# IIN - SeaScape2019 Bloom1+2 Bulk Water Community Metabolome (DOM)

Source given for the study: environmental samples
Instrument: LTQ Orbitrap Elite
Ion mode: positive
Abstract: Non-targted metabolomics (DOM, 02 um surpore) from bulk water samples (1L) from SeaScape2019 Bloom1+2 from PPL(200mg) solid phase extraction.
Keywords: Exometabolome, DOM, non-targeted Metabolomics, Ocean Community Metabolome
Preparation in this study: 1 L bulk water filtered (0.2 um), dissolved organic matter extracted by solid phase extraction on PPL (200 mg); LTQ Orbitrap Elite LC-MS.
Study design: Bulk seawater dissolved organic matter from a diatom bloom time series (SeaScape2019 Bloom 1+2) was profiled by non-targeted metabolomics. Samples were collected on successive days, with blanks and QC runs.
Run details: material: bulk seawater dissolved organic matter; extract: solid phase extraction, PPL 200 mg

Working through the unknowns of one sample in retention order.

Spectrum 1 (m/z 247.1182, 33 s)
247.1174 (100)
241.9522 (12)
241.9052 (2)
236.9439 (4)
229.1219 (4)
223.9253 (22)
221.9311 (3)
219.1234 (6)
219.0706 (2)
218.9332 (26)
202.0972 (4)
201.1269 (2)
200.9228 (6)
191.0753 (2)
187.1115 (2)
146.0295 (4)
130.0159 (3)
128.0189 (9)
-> Losses from the precursor: CO to 219.1234, CH3NO to 202.0972.

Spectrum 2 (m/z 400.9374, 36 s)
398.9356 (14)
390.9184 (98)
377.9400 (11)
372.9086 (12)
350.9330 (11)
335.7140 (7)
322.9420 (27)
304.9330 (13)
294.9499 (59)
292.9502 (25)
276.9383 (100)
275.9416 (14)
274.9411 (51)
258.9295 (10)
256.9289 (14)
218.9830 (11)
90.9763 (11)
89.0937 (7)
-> Likely inorganic or metal-containing ion.

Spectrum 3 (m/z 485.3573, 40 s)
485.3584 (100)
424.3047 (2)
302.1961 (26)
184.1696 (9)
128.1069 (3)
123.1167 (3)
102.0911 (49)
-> [M+H]+ of C26H48N2O6, probably CC1(C)CC(OC(=O)CCC(=O)OC2CC(C)(C)N(CCO)C(C)(C)C2)CC(C)(C)N1CCO. Class: Piperidines.
Structure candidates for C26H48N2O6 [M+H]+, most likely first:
- CC1(C)CC(OC(=O)CCC(=O)OC2CC(C)(C)N(CCO)C(C)(C)C2)CC(C)(C)N1CCO 0.72
- CCON1C(C)(C)CC(OC(=O)CCC(=O)OC2CC(C)(C)N(OCC)C(C)(C)C2)CC1(C)C 0.04
- none of these 0.24
Peak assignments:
- 485.3584 C26H49N2O6+ precursor
- 302.1961 C15H28NO5+ from *OC(=O)CCC(=O)OC1CC(C)(C)N(CCO)C(C)(C)C1
- 184.1696 C11H22NO+ from *C1CC(C)(C)N(CCO)C(C)(C)C1
- 128.1069 C7H14NO+
- 123.1167 C9H15+
- 102.0911 C5H12NO+

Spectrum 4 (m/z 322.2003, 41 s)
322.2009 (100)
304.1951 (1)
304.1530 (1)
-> Best ion formula, uncertain: C18H28NO4+. This scan alone may not settle the call.

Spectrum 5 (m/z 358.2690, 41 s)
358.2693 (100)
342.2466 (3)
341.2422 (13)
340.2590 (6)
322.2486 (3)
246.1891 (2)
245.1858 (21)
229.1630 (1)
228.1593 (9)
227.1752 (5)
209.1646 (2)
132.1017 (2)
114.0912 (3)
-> [M+H]+ of C18H35N3O4, probably 6-[6-(6-aminohexanoylamino)hexanoylamino]hexanoic acid, NCCCCCC(=O)NCCCCCC(=O)NCCCCCC(=O)O.
Structure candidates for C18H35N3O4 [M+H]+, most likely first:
- 6-[6-(6-aminohexanoylamino)hexanoylamino]hexanoic acid, NCCCCCC(=O)NCCCCCC(=O)NCCCCCC(=O)O 0.78
- none of these 0.22
Peak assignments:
- 358.2693 C18H36N3O4+ precursor
- 341.2422 C18H33N2O4+ loss of NH3
- 340.2590 C18H34N3O3+ loss of H2O
- 322.2486 C18H32N3O2+ loss of 2 H2O
- 245.1858 C12H25N2O3+ from *NCCCCCC(=O)NCCCCCC(=O)O
- 228.1593 C12H22NO3+ from *CCCCCC(=O)NCCCCCC(=O)O
- 227.1752 C12H23N2O2+ from *C(=O)CCCCCNC(=O)CCCCCN
- 209.1646 C12H21N2O+
- 132.1017 C6H14NO2+ from *NCCCCCC(=O)O
- 114.0912 C6H12NO+ from *C(=O)CCCCCN

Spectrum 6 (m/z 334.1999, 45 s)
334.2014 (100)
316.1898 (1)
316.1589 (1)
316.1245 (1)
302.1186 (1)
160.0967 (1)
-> Likely formula C19H27NO4 ([M+H]+, ion C19H28NO4+).

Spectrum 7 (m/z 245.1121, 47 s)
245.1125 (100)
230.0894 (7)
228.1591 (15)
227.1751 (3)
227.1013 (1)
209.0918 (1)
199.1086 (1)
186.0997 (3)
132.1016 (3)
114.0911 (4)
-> Best ion formula, uncertain: C10H17N2O5+. This spectrum alone may not be enough to confirm it.

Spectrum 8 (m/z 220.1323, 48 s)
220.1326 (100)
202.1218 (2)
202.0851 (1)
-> Composition C13H18NO2+; not identified further. This scan alone may not settle the call.
Peak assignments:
- 220.1326 C13H18NO2+ precursor
- 202.1218 C13H16NO+ loss of H2O

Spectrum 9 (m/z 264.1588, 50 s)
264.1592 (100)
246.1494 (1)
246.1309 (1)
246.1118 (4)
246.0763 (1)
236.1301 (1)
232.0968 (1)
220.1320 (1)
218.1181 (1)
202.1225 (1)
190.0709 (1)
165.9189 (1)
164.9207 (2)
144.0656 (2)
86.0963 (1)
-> Best ion formula, uncertain: C15H22NO3+. This spectrum alone may not be enough to confirm it.

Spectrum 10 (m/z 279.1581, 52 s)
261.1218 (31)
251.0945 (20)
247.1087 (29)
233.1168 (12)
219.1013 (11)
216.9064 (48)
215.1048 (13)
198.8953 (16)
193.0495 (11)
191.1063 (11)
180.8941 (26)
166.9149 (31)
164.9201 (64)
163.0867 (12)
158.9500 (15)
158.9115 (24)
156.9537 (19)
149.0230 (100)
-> Composition C16H23O4+; not identified further.

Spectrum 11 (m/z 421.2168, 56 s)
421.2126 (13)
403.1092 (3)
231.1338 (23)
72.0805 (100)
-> Low-mass fragments fit 72.0805 C4H10N+. Tentative formulas, best first: C19H37N2O4S2+ (score 0.13, explains 69%); C18H33N2O9+ (score 0.11, explains 69%).

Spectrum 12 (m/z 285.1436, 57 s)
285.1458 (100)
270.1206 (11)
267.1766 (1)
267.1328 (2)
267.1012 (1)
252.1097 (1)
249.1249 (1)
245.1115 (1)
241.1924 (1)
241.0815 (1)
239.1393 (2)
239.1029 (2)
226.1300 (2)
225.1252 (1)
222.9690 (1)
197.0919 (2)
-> Losses from the precursor: H2O to 267.1328, CH2O2 to 239.1393, C2H6O to 239.1029. Tentative formulas, best first: C13H21N2O5+ (score 0.83, explains 52%). The first would be C13H20N2O5 as [M+H]+. Under C13H21N2O5+: fragments: 267.1328 C13H19N2O4+, 241.0815 C10H13N2O5+, 239.1393 C12H19N2O3+, 239.1029 C11H15N2O4+, 197.0919 C9H13N2O3+. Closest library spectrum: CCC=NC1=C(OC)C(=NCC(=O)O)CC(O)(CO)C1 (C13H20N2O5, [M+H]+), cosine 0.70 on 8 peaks; too weak to name it.

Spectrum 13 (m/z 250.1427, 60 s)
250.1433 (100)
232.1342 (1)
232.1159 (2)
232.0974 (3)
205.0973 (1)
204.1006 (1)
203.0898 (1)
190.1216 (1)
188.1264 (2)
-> Best ion formula, uncertain: C14H20NO3+. This spectrum alone may not be enough to confirm it.

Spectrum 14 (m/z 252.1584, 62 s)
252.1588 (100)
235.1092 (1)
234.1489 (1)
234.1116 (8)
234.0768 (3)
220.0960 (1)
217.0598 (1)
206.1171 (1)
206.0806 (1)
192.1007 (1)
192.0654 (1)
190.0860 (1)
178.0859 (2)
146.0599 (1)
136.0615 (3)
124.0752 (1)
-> Best ion formula, uncertain: C14H22NO3+.

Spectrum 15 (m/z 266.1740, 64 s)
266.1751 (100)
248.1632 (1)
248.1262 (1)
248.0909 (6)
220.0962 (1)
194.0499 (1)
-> Likely formula C15H23NO3 ([M+H]+, ion C15H24NO3+).
